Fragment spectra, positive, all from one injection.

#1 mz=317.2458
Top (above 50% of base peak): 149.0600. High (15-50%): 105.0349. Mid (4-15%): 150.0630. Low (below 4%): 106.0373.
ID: Best ion formula, uncertain: C19H34NaO2+. Another ion of the same compound would help confirm this. Retention time: 2.7 min.

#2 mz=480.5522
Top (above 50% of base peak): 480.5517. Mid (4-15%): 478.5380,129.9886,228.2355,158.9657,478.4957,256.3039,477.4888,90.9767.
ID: Best ion formula, uncertain: C33H70N+. Retention time: 10.8 min.

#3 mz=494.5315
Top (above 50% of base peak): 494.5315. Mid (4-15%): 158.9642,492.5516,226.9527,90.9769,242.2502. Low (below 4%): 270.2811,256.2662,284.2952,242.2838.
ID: Reads as inorganic or metal-containing ion. Retention time: 11.2 min.

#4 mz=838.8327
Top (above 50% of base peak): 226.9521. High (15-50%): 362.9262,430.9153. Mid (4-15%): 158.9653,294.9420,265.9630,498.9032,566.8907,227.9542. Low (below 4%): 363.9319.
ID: Probably not a sample metabolite as such: salt cluster ion, C9H8O17F12P2Na7+. Retention time: 11.5 min.

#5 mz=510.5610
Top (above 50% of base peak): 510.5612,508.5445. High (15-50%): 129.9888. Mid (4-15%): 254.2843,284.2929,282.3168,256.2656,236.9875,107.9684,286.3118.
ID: Formula candidates: C34H72NO+ (47% of fragment height). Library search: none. Retention time: 11.7 min.

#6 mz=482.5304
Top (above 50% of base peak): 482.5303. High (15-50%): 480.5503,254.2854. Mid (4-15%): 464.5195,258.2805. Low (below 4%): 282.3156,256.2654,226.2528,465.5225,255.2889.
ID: C32H68NO+; most likely C32H67NO as [M+H]+. No structure assigned. Retention time: 11.8 min.

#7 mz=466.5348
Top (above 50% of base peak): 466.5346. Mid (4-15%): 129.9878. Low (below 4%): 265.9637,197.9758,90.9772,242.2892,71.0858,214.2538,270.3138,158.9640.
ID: Reads as inorganic or metal-containing ion. Retention time: 12.1 min.

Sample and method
The study covers: Mus musculus, Trypanosoma cruzi
Mass spectrometer: impact
Study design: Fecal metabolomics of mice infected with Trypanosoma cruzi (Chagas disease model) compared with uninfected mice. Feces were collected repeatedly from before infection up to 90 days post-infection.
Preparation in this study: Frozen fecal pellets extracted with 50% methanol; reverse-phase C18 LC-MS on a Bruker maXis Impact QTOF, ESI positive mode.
Method: LC-MS C18 positive ESI, maXis Impact
MassIVE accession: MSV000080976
